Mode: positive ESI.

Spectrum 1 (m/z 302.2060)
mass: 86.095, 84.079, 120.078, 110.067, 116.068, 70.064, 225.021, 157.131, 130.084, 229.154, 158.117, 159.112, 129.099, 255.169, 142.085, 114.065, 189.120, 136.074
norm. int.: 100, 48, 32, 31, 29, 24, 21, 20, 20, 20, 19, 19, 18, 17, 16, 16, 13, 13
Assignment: Fragments with one fitting formula: 158.117 C8H16NO2+, 86.095 C5H12N+, 84.079 C5H10N+, 70.064 C4H8N+. Possible markers: 84.079 (lysine or pipecolate immonium), 70.064 (proline immonium). Tentative formulas, best first: C14H28N3O4+ (72% of fragment height). Observed at 1.3 min.

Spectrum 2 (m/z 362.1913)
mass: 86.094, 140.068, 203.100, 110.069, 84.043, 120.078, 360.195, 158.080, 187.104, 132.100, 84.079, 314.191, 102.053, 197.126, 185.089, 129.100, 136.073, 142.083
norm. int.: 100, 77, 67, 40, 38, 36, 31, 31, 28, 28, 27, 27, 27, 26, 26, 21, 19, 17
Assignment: Likely formula C15H27N3O7 ([M+H]+, ion C15H28N3O7+). Observed at 1.0 min.
Assigned peaks: 84.043 = C4H6NO+; 84.079 = C5H10N+; 86.094 = C5H12N+; 102.053 = C4H8NO2+; 110.069 = C5H8N3+; 129.100 = C6H13N2O+; 132.100 = C6H14NO2+; 136.073 = C8H10NO+; 140.068 = C7H10NO2+; 158.080 = C7H12NO3+; 185.089 = C8H13N2O3+ (C7H15NO4 lost); 187.104 = C8H15N2O3+ (C7H13NO4 lost); 197.126 = C10H17N2O2+ (C5H11NO5 lost); 203.100 = C8H15N2O4+ (C7H13NO3 lost)

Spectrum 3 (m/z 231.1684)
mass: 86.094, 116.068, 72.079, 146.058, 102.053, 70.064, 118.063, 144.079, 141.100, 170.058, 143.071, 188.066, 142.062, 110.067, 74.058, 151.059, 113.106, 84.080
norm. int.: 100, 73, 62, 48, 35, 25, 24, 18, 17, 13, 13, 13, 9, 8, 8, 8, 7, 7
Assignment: Likely formula C11H22N2O3 ([M+H]+, ion C11H23N2O3+). Likely class: Carboxylic acids and derivatives. Observed at 1.3 min.
Assigned peaks: 70.064 = C4H8N+ (C7H15NO3 lost); 72.079 = C4H10N+ (C7H13NO3 lost); 84.080 = C5H10N+ (C6H13NO3 lost); 86.094 = C5H12N+ (C6H11NO3 lost); 102.053 = C4H8NO2+ (C7H15NO lost); 113.106 = C6H13N2+ (C5H10O3 lost); 116.068 = C5H10NO2+ (C6H13NO lost); 118.063 = C8H8N+ (C3H15NO3 lost); 141.100 = C7H13N2O+ (C4H10O2 lost)

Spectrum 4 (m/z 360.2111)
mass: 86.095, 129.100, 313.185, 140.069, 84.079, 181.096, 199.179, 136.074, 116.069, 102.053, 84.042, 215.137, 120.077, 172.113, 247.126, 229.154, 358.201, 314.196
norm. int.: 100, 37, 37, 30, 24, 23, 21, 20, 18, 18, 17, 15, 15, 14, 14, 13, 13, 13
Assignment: Ion formula probably C16H30N3O6+. Observed at 1.3 min.
Assigned peaks: 84.079 = C5H10N+; 86.095 = C5H12N+; 102.053 = C4H8NO2+; 116.069 = C5H10NO2+; 129.100 = C6H13N2O+; 136.074 = C8H10NO+; 140.069 = C7H10NO2+; 181.096 = C9H13N2O2+ (C7H17NO4 lost); 199.179 = C11H23N2O+ (C5H7NO5 lost); 215.137 = C10H19N2O3+ (C6H11NO3 lost); 229.154 = C11H21N2O3+ (C5H9NO3 lost); 247.126 = C10H19N2O5+ (C6H11NO lost)

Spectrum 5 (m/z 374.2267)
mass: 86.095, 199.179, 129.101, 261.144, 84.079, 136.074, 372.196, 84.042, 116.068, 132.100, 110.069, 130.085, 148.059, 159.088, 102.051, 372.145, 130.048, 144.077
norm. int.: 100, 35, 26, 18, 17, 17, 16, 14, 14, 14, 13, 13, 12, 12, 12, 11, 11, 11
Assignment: Ion formula probably C17H32N3O6+. Observed at 1.3 min.
Possible structures for C17H31N3O6 [M+H]+ (probability): 19% Ile-Ile-Glu, CCC(C)C(N)C(=O)NC(C(=O)NC(CCC(=O)O)C(=O)O)C(C)CC; 11% Leu-Leu-Glu, CC(C)CC(N)C(=O)NC(CC(C)C)C(=O)NC(CCC(=O)O)C(=O)O; 6% Ile-Glu-Ile, CCC(C)C(N)C(=O)NC(CCC(=O)O)C(=O)NC(C(=O)O)C(C)CC; 5% Leu-Ile-Glu, CCC(C)C(NC(=O)C(N)CC(C)C)C(=O)NC(CCC(=O)O)C(=O)O; 3% Ile-Leu-Glu, CCC(C)C(N)C(=O)NC(CC(C)C)C(=O)NC(CCC(=O)O)C(=O)O; 56% none of these
Assigned peaks: 84.079 = C5H10N+; 86.095 = C5H12N+; 110.069 = C5H8N3+; 129.101 = C6H13N2O+; 130.048 = C5H8NO3+; 130.085 = C6H12NO2+; 132.100 = C6H14NO2+; 136.074 = C8H10NO+; 148.059 = C5H10NO4+; 199.179 = C11H23N2O+ (C6H9NO5 lost)

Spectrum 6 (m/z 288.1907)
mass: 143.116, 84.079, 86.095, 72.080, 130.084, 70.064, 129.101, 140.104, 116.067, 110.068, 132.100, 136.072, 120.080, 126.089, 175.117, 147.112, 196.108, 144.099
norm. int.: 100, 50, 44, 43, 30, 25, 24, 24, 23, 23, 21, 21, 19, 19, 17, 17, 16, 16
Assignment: Ion formula probably C13H26N3O4+. Observed at 0.9 min.
Possible structures for C13H25N3O4 [M+H]+ (probability): 22% Gly-Ile-Val, CCC(C)C(NC(=O)CN)C(=O)NC(C(=O)O)C(C)C; 5% Val-Gly-Ile, CCC(C)C(NC(=O)CNC(=O)C(N)C(C)C)C(=O)O; 5% Gly-Val-Ile, CCC(C)C(NC(=O)C(NC(=O)CN)C(C)C)C(=O)O; 5% Gly-Leu-Val, CC(C)CC(NC(=O)CN)C(=O)NC(C(=O)O)C(C)C; 63% none of these
Assigned peaks: 70.064 = C4H8N+; 72.080 = C4H10N+; 84.079 = C5H10N+; 86.095 = C5H12N+; 126.089 = C7H12NO+ (C6H14N2O3 lost); 129.101 = C6H13N2O+ (C7H13NO3 lost); 130.084 = C6H12NO2+ (C7H14N2O2 lost); 132.100 = C6H14NO2+ (C7H12N2O2 lost); 140.104 = C8H14NO+ (C5H12N2O3 lost); 143.116 = C7H15N2O+ (C6H11NO3 lost); 147.112 = C6H15N2O2+ (C7H11NO2 lost)

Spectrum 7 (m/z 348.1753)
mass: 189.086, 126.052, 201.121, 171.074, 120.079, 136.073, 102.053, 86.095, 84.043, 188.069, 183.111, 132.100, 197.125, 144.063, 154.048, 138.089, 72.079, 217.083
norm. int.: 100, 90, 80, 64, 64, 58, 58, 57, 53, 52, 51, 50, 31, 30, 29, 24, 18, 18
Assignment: [M+H]+ of C14H25N3O7; a weak lead is Ser-Glu-Ile, CCC(C)C(NC(=O)C(CCC(=O)O)NC(=O)C(N)CO)C(=O)O or something close to it. Observed at 0.9 min.
Possible structures for C14H25N3O7 [M+H]+ (probability): 12% Ser-Glu-Leu, CC(C)CC(NC(=O)C(CCC(=O)O)NC(=O)C(N)CO)C(=O)O; 10% Ser-Glu-Ile, CCC(C)C(NC(=O)C(CCC(=O)O)NC(=O)C(N)CO)C(=O)O; 78% none of these
Assigned peaks: 72.079 = C4H10N+; 84.043 = C4H6NO+; 86.095 = C5H12N+; 102.053 = C4H8NO2+; 126.052 = C6H8NO2+; 132.100 = C6H14NO2+; 136.073 = C8H10NO+; 138.089 = C8H12NO+; 154.048 = C7H8NO3+ (C7H18N2O4 lost); 171.074 = C7H11N2O3+ (C7H15NO4 lost); 183.111 = C9H15N2O2+ (C5H11NO5 lost); 188.069 = C11H10NO2+ (C3H16N2O5 lost); 189.086 = C7H13N2O4+ (C7H13NO3 lost); 201.121 = C9H17N2O3+ (C5H9NO4 lost); 217.083 = C13H13O3+ (CH13N3O4 lost)

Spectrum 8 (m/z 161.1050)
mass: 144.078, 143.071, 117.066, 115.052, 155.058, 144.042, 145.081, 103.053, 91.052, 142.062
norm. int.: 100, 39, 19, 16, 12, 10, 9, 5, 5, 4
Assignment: Losses from the precursor: NH3 to 144.078. Fragments with one fitting formula: 103.053 C8H7+. Observed at 1.2 min.

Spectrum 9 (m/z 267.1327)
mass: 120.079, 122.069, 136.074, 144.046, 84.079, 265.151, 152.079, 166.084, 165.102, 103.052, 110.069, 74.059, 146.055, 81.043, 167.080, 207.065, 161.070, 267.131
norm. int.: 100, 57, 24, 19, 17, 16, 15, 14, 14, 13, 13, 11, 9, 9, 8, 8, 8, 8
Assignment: [M+H]+ of C13H18N2O4; a weak lead is H-Thr-Phe-OH, CC(O)C(N)C(=O)NC(Cc1ccccc1)C(=O)O or something close to it. Likely class: Carboxylic acids and derivatives. Observed at 0.9 min.
Possible structures for C13H18N2O4 [M+H]+ (probability): 23% H-Thr-Phe-OH, CC(O)C(N)C(=O)NC(Cc1ccccc1)C(=O)O; 77% none of these
Assigned peaks: 74.059 = C3H8NO+ (C10H11NO3 lost); 81.043 = C4H5N2+ (C9H14O4 lost); 84.079 = C5H10N+ (C8H9NO4 lost); 136.074 = C8H10NO+ (C5H9NO3 lost); 161.070 = C9H9N2O+ (C4H10O3 lost); 165.102 = C9H13N2O+ (C4H6O3 lost); 166.084 = C9H12NO2+ (C4H7NO2 lost); 167.080 = C8H11N2O2+ (C5H8O2 lost); 267.131 = precursor

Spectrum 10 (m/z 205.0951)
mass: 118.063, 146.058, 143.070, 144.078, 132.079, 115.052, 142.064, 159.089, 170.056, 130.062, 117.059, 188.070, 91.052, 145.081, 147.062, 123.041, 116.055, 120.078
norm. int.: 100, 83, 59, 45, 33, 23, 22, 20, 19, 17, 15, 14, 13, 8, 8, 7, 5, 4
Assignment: Likely Tryptophan, NC(Cc1c[nH]c2ccccc12)C(=O)O (C11H12N2O2, [M+H]+). Likely class: Indoles and derivatives. Observed at 1.3 min.
Possible structures for C11H12N2O2 [M+H]+ (probability): 72% Tryptophan, NC(Cc1c[nH]c2ccccc12)C(=O)O; 28% none of these
Assigned peaks: 91.052 = C7H7+ (C4H6N2O2 lost); 115.052 = C9H7+ (C2H6N2O2 lost); 118.063 = C8H8N+ (*c1c[nH]c2ccccc12); 132.079 = C9H10N+ (*Cc1c[nH]c2ccccc12); 142.064 = C10H8N+ (CH5NO2 lost); 144.078 = C10H10N+ (CH3NO2 lost); 146.058 = C9H8NO+ (C2H5NO lost); 188.070 = C11H10NO2+ (NH3 lost)

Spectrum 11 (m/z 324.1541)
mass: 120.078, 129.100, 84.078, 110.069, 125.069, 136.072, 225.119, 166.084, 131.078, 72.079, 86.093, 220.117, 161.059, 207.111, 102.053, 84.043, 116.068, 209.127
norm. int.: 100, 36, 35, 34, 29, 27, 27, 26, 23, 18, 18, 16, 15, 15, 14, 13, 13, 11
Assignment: [M+H]+ of C15H21N3O5; a weak lead is Ser-Ala-Phe, CC(NC(=O)C(N)CO)C(=O)NC(Cc1ccccc1)C(=O)O or something close to it. Observed at 1.2 min.
Possible structures for C15H21N3O5 [M+H]+ (probability): 11% Ser-Ala-Phe, CC(NC(=O)C(N)CO)C(=O)NC(Cc1ccccc1)C(=O)O; 6% Ala-Ser-Phe, CC(N)C(=O)NC(CO)C(=O)NC(Cc1ccccc1)C(=O)O; 83% none of these
Assigned peaks: 72.079 = C4H10N+; 84.043 = C4H6NO+; 102.053 = C4H8NO2+; 110.069 = C5H8N3+; 116.068 = C5H10NO2+; 125.069 = C6H9N2O+ (C9H13NO4 lost); 129.100 = C6H13N2O+ (C9H9NO4 lost); 161.059 = C10H9O2+ (C5H13N3O3 lost); 166.084 = C9H12NO2+ (C6H10N2O3 lost); 207.111 = C11H15N2O2+ (C4H7NO3 lost); 209.127 = C11H17N2O2+ (C4H5NO3 lost); 220.117 = C9H18NO5+ (C6H4N2 lost); 225.119 = C11H17N2O3+ (C4H5NO2 lost)

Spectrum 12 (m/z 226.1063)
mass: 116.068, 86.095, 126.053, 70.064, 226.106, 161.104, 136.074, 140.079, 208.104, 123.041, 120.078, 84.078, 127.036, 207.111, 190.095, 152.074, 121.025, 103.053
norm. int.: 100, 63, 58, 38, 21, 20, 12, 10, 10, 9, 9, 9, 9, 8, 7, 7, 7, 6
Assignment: Ion formula probably C11H16NO4+. Observed at 1.0 min.
Assigned peaks: 70.064 = C4H8N+ (C7H8O4 lost); 86.095 = C5H12N+ (C6H4O4 lost); 103.053 = C8H7+ (C3H9NO4 lost); 116.068 = C5H10NO2+ (C6H6O2 lost); 126.053 = C6H8NO2+ (C5H8O2 lost); 127.036 = C6H7O3+ (C5H9NO lost); 136.074 = C8H10NO+ (C3H6O3 lost); 226.106 = precursor

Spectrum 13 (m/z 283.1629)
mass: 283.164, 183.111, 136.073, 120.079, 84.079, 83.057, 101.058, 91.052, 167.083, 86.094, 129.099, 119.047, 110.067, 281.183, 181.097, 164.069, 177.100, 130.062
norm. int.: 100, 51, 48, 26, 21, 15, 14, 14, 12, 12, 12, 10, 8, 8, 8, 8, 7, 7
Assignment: Ion formula probably C14H23N2O4+. Observed at 1.0 min.
Assigned peaks: 84.079 = C5H10N+ (C9H13NO4 lost); 86.094 = C5H12N+ (C9H11NO4 lost); 91.052 = C7H7+ (C7H16N2O4 lost); 101.058 = C5H9O2+ (C9H14N2O2 lost); 119.047 = C8H7O+ (C6H16N2O3 lost); 136.073 = C8H10NO+ (C6H13NO3 lost); 164.069 = C9H10NO2+ (C5H13NO2 lost); 167.083 = C13H11+ (CH12N2O4 lost); 177.100 = C10H13N2O+ (C4H10O3 lost); 183.111 = C9H15N2O2+ (C5H8O2 lost); 283.164 = precursor

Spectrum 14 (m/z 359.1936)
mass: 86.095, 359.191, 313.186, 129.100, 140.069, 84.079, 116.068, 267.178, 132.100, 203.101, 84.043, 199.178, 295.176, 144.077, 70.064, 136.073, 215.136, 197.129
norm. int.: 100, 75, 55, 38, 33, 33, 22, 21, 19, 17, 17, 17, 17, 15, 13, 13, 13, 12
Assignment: Losses from the precursor: CH2O2 to 313.186, CH2O2 + H2O to 295.176. Tentative formulas, best first: C20H27N2O4+ (93% of fragment height). Top candidate: [M+H]+ of C20H26N2O4. Assuming C20H27N2O4+: fragment formulas: 313.186 C19H25N2O2+, 295.176 C19H23N2O+, 215.136 C10H19N2O3+, 203.101 C8H15N2O4+, 197.129 C15H17+, 140.069 C7H10NO2+, 136.073 C8H10NO+, 132.100 C6H14NO2+, 129.100 C6H13N2O+, 116.068 C5H10NO2+, 86.095 C5H12N+, 84.079 C5H10N+, 84.043 C4H6NO+, 70.064 C4H8N+. Observed at 1.1 min.

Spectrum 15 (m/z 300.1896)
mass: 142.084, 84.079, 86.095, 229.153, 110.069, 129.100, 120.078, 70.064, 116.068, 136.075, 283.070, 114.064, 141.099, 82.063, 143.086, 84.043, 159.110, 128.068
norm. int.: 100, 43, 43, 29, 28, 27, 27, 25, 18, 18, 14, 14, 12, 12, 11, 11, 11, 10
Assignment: Fragments with one fitting formula: 136.075 C8H10NO+, 116.068 C5H10NO2+, 114.064 C4H8N3O+, 86.095 C5H12N+, 84.079 C5H10N+, 70.064 C4H8N+. Possible markers: 136.075 (tyrosine immonium), 86.095 (leucine or isoleucine immonium), 84.079 (lysine or pipecolate immonium). Tentative formulas, best first: C14H26N3O4+ (76% of fragment height). Observed at 1.1 min.

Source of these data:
Sample origin: Homo sapiens
MS platform: maXis
Material: homogenized human fecal material
Method: positive polarity, maXis Q-TOF
Title: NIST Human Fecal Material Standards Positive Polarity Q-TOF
